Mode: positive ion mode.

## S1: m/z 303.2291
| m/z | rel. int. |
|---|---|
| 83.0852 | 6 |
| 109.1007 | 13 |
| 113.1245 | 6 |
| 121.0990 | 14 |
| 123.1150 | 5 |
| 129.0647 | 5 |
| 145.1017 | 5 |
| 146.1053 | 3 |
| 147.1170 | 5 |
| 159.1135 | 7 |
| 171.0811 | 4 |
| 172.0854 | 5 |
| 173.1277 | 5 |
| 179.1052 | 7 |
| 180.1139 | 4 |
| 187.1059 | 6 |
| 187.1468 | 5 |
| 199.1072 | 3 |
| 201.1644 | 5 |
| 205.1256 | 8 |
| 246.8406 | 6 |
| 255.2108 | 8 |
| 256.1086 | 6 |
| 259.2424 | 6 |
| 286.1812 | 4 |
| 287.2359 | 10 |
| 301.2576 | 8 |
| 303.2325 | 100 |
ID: Low-mass fragments fit 109.1007 C8H13+, 83.0852 C6H11+. Observed at 6.1 min.

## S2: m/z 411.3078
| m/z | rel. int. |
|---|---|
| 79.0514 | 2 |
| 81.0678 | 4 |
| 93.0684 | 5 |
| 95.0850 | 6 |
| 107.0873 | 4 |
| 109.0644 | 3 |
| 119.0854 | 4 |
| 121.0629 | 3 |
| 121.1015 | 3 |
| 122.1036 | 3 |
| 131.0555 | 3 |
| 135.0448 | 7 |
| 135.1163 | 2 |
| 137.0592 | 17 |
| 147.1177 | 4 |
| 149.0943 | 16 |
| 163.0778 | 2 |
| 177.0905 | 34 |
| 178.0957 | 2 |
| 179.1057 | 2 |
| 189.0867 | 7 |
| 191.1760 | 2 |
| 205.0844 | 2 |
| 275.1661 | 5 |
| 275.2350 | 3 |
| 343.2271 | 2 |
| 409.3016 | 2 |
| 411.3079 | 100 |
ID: Low-mass fragments fit 135.1163 C10H15+, 121.1015 C9H13+, 119.0854 C9H11+, 109.0644 C7H9O+, 95.0850 C7H11+. Observed at 6.2 min.

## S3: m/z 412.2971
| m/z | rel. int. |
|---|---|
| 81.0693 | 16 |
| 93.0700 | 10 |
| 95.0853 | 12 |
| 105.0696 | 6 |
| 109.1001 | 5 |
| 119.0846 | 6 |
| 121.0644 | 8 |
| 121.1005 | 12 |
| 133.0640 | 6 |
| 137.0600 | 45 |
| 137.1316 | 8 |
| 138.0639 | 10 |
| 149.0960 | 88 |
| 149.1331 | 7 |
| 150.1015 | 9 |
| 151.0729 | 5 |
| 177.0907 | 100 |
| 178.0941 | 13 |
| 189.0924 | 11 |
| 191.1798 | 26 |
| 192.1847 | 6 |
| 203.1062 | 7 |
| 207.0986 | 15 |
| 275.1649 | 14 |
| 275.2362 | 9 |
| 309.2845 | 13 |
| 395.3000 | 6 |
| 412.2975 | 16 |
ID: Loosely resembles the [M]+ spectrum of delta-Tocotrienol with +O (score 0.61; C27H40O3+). Formula candidates: C23H43NO3P+, score 0.09. Low-mass fragments fit 149.0960 C10H13O+, 137.1316 C10H17+, 137.0600 C8H9O2+, 121.1005 C9H13+, 121.0644 C8H9O+, 119.0846 C9H11+, 105.0696 C8H9+, 95.0853 C7H11+, 93.0700 C7H9+, 81.0693 C6H9+. Observed at 6.3 min.

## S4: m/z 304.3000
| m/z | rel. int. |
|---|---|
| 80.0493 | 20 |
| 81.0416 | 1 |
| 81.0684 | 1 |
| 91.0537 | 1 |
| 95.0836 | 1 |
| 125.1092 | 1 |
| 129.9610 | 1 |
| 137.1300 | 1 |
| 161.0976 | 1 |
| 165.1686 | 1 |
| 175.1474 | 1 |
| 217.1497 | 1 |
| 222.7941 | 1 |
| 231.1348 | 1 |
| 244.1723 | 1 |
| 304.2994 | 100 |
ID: Ion formula C21H38N+; adduct and structure open. Class: Pyridines and derivatives. A better scan would help confirm this. Observed at 6.4 min.
Peaks: m/z 80.0493 C5H6N+ | m/z 91.0537 C7H7+ | m/z 304.2994 C21H38N+ precursor

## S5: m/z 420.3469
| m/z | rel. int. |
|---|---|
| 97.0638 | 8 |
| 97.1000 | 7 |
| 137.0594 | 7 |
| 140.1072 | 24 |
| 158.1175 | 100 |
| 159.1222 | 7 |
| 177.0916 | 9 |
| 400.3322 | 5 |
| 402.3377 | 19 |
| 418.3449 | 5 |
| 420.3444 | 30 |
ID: Likely formula C26H45NO3 ([M+H]+, ion C26H46NO3+). Observed at 6.5 min.
Peaks: m/z 97.0638 C6H9O+ | m/z 97.1000 C7H13+ | m/z 137.0594 C8H9O2+ | m/z 140.1072 C8H14NO+ | m/z 158.1175 C8H16NO2+ | m/z 420.3444 C26H46NO3+ precursor

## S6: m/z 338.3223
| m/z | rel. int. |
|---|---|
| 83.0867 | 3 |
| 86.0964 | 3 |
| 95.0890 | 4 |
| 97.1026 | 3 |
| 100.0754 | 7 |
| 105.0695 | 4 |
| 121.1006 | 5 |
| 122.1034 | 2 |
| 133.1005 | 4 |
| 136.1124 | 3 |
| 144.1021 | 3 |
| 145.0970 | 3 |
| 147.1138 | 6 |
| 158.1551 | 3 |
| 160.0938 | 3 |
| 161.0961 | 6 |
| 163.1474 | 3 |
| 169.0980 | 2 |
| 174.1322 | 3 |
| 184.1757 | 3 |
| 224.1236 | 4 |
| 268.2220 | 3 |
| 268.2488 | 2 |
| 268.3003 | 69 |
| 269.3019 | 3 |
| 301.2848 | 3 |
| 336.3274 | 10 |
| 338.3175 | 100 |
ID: Low-mass fragments fit 133.1005 C10H13+, 121.1006 C9H13+, 105.0695 C8H9+, 100.0754 C5H10NO+. Observed at 6.9 min.

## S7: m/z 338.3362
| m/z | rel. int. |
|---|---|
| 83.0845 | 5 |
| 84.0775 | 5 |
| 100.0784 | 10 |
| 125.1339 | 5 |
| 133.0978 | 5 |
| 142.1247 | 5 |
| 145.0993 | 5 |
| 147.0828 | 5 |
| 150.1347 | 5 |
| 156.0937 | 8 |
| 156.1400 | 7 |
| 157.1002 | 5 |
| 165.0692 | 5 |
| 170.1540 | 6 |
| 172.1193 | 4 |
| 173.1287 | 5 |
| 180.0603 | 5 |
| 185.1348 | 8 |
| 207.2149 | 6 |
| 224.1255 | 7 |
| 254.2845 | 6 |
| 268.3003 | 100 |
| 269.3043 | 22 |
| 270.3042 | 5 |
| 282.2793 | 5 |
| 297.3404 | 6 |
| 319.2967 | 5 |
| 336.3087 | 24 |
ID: No annotation. Observed at 6.9 min.

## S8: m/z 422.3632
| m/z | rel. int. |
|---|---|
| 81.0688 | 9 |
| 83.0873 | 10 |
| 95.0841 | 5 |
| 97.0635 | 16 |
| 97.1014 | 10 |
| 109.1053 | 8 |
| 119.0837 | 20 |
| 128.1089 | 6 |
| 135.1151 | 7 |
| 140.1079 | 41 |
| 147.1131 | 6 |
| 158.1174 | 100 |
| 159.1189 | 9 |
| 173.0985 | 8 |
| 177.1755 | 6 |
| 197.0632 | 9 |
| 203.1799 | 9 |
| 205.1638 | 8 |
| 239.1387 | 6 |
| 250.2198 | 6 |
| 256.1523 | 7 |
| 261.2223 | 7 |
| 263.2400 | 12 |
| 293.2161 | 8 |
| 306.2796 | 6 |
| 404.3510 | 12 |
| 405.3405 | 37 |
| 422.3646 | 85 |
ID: Neutral losses: H2O to 404.3510. Low-mass fragments fit 158.1174 C8H16NO2+, 97.1014 C7H13+. Observed at 7.0 min.

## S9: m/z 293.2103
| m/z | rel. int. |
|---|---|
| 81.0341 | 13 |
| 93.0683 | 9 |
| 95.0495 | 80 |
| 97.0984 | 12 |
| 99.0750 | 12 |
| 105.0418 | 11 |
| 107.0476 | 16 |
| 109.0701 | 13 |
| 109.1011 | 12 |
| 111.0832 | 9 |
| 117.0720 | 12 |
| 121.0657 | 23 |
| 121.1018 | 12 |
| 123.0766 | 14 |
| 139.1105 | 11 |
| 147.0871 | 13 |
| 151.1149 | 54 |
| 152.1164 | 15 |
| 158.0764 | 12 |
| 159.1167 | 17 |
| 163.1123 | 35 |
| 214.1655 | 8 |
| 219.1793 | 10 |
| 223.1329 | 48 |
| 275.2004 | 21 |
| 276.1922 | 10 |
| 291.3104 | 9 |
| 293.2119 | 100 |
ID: Likely formula C18H28O3 ([M+H]+, ion C18H29O3+). Observed at 7.1 min.

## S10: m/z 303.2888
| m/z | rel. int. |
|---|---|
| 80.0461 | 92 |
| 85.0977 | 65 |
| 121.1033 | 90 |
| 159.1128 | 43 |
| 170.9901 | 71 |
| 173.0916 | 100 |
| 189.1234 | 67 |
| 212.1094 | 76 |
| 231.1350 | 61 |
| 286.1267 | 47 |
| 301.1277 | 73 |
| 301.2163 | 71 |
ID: Tentative composition C18H39O3+. This ion alone may not settle the call. Much of the strong signal is not assigned to this ion. Observed at 7.3 min.

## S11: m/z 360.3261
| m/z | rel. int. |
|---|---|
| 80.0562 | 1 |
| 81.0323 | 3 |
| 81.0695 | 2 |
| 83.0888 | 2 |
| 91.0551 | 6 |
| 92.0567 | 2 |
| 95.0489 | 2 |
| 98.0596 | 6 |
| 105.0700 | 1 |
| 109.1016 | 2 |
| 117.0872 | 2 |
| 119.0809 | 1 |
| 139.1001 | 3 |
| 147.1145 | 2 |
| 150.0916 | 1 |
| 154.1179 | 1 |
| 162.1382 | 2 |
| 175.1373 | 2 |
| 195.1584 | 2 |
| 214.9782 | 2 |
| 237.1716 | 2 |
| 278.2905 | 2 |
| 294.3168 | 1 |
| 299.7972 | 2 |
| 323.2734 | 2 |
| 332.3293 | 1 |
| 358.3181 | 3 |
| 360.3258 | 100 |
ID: Low-mass fragments fit 150.0916 C9H12NO+, 119.0809 C4H11N2O2+, 109.1016 C8H13+, 105.0700 C8H9+, 95.0489 C6H7O+, 81.0695 C6H9+. Observed at 7.3 min.

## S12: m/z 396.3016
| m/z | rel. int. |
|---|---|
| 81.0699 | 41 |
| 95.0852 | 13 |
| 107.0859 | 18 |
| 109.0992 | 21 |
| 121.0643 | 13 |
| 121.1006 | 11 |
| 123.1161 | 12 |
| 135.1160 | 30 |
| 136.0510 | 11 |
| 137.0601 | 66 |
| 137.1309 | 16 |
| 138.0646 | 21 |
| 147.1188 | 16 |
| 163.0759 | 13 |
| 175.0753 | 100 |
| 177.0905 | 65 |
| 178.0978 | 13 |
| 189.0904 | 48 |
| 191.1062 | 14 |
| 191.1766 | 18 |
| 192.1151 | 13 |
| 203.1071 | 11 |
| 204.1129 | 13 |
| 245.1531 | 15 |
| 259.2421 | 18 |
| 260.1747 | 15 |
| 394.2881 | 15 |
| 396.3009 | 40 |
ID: Low-mass fragments fit 137.0601 C8H9O2+, 135.1160 C10H15+, 123.1161 C9H15+, 121.1006 C9H13+, 121.0643 C8H9O+, 107.0859 C8H11+, 95.0852 C7H11+, 81.0699 C6H9+. Observed at 7.3 min.

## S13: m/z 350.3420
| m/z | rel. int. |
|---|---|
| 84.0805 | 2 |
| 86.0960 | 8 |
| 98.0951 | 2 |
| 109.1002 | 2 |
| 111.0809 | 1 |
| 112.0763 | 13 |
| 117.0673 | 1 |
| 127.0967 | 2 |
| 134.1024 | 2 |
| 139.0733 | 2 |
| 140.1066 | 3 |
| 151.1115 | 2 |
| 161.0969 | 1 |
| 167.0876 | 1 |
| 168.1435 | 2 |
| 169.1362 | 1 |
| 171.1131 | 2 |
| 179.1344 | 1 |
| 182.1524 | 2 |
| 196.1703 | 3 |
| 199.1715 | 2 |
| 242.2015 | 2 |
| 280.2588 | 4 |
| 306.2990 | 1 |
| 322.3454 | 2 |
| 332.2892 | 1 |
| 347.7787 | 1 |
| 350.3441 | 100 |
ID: Neutral losses: CO to 322.3454. Low-mass fragments fit 151.1115 C10H15O+, 140.1066 C8H14NO+, 111.0809 C7H11O+, 109.1002 C8H13+, 86.0960 C5H12N+, 84.0805 C5H10N+. Observed at 7.5 min.

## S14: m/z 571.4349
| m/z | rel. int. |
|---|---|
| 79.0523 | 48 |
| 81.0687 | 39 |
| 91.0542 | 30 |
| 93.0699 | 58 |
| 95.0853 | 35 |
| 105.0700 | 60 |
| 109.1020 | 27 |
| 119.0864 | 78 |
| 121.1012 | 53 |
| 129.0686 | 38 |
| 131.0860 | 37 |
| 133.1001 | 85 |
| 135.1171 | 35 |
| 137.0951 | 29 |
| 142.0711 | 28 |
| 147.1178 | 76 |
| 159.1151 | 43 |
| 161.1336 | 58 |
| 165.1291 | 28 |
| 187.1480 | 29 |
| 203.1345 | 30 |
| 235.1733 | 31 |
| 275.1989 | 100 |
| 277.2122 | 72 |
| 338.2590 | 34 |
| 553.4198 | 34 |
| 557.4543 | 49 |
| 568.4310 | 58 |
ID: Tentative composition C36H59O5+. Observed at 7.5 min.

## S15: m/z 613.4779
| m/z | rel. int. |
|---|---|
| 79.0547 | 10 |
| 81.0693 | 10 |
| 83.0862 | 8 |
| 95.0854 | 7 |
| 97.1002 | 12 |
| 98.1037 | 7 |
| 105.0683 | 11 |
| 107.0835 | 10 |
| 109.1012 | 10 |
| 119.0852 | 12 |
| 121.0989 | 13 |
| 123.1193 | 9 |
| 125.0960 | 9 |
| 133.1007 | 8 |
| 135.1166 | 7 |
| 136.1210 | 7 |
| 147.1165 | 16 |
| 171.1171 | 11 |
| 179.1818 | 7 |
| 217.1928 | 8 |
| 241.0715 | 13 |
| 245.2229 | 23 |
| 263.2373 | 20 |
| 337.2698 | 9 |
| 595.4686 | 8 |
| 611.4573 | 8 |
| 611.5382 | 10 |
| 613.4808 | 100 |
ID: Low-mass fragments fit 171.1171 C13H15+, 147.1165 C11H15+, 135.1166 C10H15+, 133.1007 C10H13+, 125.0960 C8H13O+, 119.0852 C9H11+, 109.1012 C8H13+, 95.0854 C7H11+, 81.0693 C6H9+, 79.0547 C6H7+. Observed at 7.5 min.

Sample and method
Organism: Homo sapiens
Instrument: maXis
Sample: extract: 90% ethanol; material: feces (swab extract); method: RP C18 LC-MS/MS positive, maXis qTOF
Study: AMG 500 antibiotics 09222016
Keywords: Fecal, American Gut, antibiotic
MassIVE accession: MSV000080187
